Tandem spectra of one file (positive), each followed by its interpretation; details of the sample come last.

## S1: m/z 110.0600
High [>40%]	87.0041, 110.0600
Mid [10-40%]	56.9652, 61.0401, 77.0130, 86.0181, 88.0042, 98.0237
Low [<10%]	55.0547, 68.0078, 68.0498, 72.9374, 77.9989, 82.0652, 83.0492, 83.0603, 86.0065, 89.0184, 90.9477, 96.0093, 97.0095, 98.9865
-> Tentative composition C6H8NO+. Possibly formed in the source. Some main peaks are unassigned, so the spectrum may be mixed. tR 748 s.

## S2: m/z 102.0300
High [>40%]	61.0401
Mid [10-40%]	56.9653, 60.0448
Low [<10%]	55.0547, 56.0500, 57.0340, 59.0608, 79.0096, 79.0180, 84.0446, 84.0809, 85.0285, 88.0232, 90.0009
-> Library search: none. No confident formula. Low-mass fragments fit 85.0285 C4H5O2+. tR 745 s.

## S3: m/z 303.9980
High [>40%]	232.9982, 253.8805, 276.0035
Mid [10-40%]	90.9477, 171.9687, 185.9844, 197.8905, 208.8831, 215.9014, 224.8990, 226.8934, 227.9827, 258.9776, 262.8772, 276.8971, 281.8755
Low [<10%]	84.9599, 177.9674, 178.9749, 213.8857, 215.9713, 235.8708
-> Likely inorganic or metal-containing ion. (p = 0.80). tR 740 s.

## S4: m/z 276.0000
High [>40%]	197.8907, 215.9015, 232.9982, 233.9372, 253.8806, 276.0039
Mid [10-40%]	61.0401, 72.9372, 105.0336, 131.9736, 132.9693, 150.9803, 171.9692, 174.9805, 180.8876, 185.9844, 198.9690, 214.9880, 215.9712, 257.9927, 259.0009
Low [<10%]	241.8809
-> Likely inorganic or metal-containing ion. (p = 0.80). tR 744 s.

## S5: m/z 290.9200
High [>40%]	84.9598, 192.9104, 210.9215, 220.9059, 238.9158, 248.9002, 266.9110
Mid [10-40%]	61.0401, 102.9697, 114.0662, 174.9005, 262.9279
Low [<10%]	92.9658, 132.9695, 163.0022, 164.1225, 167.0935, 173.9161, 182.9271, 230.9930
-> Likely inorganic or metal-containing ion. (p = 0.80). tR 748 s.

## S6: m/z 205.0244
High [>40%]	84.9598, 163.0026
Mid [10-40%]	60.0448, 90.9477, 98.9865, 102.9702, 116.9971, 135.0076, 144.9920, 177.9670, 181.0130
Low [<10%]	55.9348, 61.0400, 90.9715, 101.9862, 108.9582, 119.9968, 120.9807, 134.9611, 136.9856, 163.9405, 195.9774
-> Reads as calcium adduct ion (CaC3H9N4O4+). (p = 0.82). tR 749 s.

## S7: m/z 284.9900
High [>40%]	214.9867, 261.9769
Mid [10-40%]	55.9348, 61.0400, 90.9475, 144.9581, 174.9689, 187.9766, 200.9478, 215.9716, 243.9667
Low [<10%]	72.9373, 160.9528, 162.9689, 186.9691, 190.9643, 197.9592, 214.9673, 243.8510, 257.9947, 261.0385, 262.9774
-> Likely inorganic or metal-containing ion. (p = 0.80). tR 743 s.

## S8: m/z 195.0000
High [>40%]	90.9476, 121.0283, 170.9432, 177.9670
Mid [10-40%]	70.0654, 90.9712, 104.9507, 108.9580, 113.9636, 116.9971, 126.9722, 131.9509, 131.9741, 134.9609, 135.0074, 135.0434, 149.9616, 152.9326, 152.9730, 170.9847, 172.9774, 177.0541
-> Likely inorganic or metal-containing ion. (p = 0.80). tR 743 s.

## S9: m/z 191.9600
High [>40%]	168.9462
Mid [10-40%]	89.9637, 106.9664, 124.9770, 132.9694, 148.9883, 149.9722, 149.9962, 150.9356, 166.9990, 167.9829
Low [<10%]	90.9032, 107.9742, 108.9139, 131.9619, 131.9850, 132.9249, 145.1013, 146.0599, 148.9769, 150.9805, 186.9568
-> Likely inorganic or metal-containing ion. (p = 0.80). tR 748 s.

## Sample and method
Organism or sample type: Homo sapiens
Mass spectrometer: Q Exactive
Preparation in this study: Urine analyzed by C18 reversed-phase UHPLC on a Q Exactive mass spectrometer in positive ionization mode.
Clinical group: type 1 diabetes
Method: C18 RP-UHPLC positive mode, Q Exactive
Material: urine
Project: SEED Grants - - Urine
